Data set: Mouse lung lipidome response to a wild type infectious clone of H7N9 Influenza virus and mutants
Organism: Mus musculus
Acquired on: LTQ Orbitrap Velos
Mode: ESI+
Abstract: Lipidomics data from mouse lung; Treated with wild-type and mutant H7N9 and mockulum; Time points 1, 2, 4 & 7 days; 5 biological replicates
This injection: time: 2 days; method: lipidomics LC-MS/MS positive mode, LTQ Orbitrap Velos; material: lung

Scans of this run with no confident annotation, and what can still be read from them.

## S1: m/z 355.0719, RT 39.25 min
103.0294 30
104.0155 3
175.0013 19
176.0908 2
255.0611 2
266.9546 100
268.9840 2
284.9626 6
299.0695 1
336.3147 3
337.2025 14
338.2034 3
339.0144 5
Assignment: Likely siloxane background ion. This scan alone may not settle the call.

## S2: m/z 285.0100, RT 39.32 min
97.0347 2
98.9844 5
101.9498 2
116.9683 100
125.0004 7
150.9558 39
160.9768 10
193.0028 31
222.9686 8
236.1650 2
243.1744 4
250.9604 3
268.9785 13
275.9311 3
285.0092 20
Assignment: Likely inorganic or metal-containing ion.

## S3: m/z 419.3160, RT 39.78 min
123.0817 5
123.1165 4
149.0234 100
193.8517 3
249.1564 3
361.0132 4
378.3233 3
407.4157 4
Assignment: Likely formula C26H42O4 ([M+H]+, ion C26H43O4+).
Peaks: 123.0817: C8H11O+ | 149.0234: C8H5O3+
Chance of each structure for C26H42O4 [M+H]+: Diisononyl phthalate, CC(C)CCCCCCOC(=O)c1ccccc1C(=O)OCCCCCCC(C)C (29%) | Octyl decyl phthalate, CCCCCCCCCCOC(=O)c1ccccc1C(=O)OCCCCCCCC (5%) | 2-O-(5-methylhexyl) 1-O-undecyl benzene-1,2-dicarboxylate, CCCCCCCCCCCOC(=O)c1ccccc1C(=O)OCCCCC(C)C (4%) | 1-O-dodecyl 2-O-(4-methylpentyl) benzene-1,2-dicarboxylate, CCCCCCCCCCCCOC(=O)c1ccccc1C(=O)OCCCC(C)C (4%) | Dinonyl phthalate, CCCCCCCCCOC(=O)c1ccccc1C(=O)OCCCCCCCCC (4%) | none of these (54%)

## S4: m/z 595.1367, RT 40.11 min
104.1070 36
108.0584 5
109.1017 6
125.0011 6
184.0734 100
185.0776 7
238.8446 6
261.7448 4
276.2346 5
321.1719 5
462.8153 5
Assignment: Small ions: 109.1017 C8H13+, 104.1070 C5H14NO+. Commonly read as 104.1070 (choline), though other structures fit.

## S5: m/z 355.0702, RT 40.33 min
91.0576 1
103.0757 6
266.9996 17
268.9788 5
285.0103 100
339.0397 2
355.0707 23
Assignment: Likely siloxane background ion.

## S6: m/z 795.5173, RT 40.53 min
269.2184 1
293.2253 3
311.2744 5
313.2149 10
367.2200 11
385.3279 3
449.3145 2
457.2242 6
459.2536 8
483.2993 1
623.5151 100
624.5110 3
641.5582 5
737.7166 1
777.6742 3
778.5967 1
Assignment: Likely formula C44H77O11P ([M+H-H2O]+, ion C44H76O10P+). This scan alone may not settle the call.
Peaks: 311.2744: C23H35+ | 313.2149: C14H34O5P+ | 459.2536: C23H40O7P+ | 623.5151: C38H72O4P+

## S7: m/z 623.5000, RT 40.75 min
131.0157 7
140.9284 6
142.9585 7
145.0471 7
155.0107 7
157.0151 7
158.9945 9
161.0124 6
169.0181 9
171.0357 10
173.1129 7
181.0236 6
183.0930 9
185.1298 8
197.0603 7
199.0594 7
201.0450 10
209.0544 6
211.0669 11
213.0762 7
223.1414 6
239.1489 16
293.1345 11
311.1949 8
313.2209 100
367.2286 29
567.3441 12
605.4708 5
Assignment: Best ion formula, uncertain: C41H67O4+. This scan alone may not settle the call. Much of the strong signal is not assigned to this ion.

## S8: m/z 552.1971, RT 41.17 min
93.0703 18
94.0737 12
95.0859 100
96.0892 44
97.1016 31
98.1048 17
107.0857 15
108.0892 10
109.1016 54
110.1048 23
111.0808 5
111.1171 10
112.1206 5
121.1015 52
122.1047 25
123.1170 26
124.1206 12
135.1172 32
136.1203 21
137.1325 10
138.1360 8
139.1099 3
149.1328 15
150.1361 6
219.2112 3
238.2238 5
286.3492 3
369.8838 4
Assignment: Small ions: 149.1328 C11H17+, 137.1325 C10H17+, 135.1172 C10H15+, 123.1170 C9H15+, 121.1015 C9H13+, 111.1171 C8H15+, 111.0808 C7H11O+, 109.1016 C8H13+, 107.0857 C8H11+, 97.1016 C7H13+, 95.0859 C7H11+, 93.0703 C7H9+.

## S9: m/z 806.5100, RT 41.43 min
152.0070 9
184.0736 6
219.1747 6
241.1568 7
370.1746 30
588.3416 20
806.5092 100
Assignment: [M+Na]+ of C48H69N3O6; a weak lead is CC(C)Cc1cc(Cn2c(=O)n(Cc3cc(CC(C)C)c(O)c(C(C)(C)C)c3)c(=O)n(Cc3cc(CC(C)C)c(O)c(C(C)(C)C)c3)c2=O)cc(C(C)(C)C)c1O or something close to it.
Peaks: 152.0070: C3H3N3NaO3+ | 184.0736: C10H11NNaO+ | 219.1747: C15H23O+ | 241.1568: C15H22NaO+ | 370.1746: C18H25N3NaO4+ | 588.3416: C33H47N3NaO5+ | 806.5092: C48H69N3NaO6+ precursor
Chance of each structure for C48H69N3O6 [M+Na]+: Irganox 3114, CC(C)(C)c1cc(Cn2c(=O)n(Cc3cc(C(C)(C)C)c(O)c(C(C)(C)C)c3)c(=O)n(Cc3cc(C(C)(C)C)c(O)c(C(C)(C)C)c3)c2=O)cc(C(C)(C)C)c1O (30%) | CC(C)Cc1cc(Cn2c(=O)n(Cc3cc(CC(C)C)c(O)c(C(C)(C)C)c3)c(=O)n(Cc3cc(CC(C)C)c(O)c(C(C)(C)C)c3)c2=O)cc(C(C)(C)C)c1O (3%) | none of these (67%)

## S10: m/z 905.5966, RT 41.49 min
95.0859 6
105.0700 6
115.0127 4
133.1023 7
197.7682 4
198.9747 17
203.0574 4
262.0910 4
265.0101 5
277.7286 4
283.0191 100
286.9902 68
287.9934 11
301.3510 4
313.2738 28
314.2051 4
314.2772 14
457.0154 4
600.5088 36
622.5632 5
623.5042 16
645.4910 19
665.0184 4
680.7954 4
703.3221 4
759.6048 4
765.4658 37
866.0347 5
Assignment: Small ions: 105.0700 C8H9+, 95.0859 C7H11+.

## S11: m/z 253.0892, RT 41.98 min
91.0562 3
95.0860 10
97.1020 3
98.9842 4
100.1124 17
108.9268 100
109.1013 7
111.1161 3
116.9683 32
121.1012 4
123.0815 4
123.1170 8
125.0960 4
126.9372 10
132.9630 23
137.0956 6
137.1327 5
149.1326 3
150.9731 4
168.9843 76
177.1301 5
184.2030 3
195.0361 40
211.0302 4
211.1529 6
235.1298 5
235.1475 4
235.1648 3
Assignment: Small ions: 123.1170 C9H15+, 109.1013 C8H13+, 95.0860 C7H11+.

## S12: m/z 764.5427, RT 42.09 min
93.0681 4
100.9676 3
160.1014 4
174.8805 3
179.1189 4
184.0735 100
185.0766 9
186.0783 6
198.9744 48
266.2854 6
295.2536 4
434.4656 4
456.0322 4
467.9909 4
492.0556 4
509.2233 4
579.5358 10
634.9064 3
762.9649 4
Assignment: A weak lead: PS 34:0, C40H78NO10P, [M+H]+. This scan alone may not settle the call.
Peaks: 184.0735: C5H15NO4P+ | 266.2854: C18H36N+ | 579.5358: C37H71O4+

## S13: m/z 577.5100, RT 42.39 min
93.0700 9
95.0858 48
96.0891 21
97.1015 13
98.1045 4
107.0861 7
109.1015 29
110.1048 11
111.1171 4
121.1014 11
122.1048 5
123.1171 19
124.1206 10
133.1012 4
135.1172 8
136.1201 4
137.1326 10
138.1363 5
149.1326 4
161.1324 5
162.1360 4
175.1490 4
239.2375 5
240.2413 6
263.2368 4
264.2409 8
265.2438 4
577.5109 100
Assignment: Small ions: 161.1324 C12H17+, 149.1326 C11H17+, 137.1326 C10H17+, 135.1172 C10H15+, 133.1012 C10H13+, 123.1171 C9H15+, 121.1014 C9H13+, 111.1171 C8H15+, 109.1015 C8H13+, 107.0861 C8H11+, 97.1015 C7H13+, 95.0858 C7H11+, 93.0700 C7H9+.

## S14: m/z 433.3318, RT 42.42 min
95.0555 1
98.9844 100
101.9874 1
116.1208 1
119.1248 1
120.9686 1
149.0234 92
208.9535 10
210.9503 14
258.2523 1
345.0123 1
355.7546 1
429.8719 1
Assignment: Best ion formula, uncertain: C27H45O4+. Much of the strong signal is not assigned to this ion.

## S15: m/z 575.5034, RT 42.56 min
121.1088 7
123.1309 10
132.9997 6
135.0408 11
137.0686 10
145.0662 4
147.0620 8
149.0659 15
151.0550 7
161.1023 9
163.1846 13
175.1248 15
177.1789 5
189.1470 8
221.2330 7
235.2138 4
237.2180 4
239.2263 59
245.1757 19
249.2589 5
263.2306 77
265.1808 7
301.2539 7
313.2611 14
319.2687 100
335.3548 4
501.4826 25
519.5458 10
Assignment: Best ion formula, uncertain: C37H67O4+.

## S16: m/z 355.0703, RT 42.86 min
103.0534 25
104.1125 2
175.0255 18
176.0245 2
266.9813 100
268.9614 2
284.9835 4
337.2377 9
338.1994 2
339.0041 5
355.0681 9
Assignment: Likely siloxane background ion. This scan alone may not settle the call.

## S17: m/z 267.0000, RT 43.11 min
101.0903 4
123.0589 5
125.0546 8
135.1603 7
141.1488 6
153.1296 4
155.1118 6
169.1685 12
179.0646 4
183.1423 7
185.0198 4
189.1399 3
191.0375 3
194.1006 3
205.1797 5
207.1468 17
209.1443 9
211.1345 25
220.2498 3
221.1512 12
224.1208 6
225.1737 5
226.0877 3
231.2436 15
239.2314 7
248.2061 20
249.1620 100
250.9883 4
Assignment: Likely inorganic or metal-containing ion. This scan alone may not settle the call.

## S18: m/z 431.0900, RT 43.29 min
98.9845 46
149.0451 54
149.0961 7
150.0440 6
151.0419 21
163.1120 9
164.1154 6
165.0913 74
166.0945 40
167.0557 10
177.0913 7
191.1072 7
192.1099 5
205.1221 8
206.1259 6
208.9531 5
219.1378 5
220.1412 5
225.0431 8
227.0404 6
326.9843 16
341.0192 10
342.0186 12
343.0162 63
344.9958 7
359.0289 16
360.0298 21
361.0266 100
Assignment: Likely metal adduct ion.

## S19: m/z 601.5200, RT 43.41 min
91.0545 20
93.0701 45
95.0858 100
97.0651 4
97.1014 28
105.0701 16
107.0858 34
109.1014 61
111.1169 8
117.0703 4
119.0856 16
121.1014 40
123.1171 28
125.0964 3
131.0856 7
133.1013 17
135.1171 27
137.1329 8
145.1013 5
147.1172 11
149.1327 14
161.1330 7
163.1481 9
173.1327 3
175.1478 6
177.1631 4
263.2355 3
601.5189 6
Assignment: Likely formula C39H70O5 ([M+H-H2O]+, ion C39H69O4+).
Peaks: 91.0545: C7H7+ | 93.0701: C7H9+ | 95.0858: C7H11+ | 97.1014: C7H13+ | 105.0701: C8H9+ | 107.0858: C8H11+ | 109.1014: C8H13+ | 111.1169: C8H15+ | 119.0856: C9H11+ | 121.1014: C9H13+ | 123.1171: C9H15+ | 131.0856: C10H11+ | 133.1013: C10H13+ | 135.1171: C10H15+ | 137.1329: C10H17+ | 145.1013: C11H13+ | 147.1172: C11H15+ | 149.1327: C11H17+ | 161.1330: C12H17+ | 163.1481: C12H19+ | 175.1478: C13H19+ | 601.5189: C39H69O4+ precursor
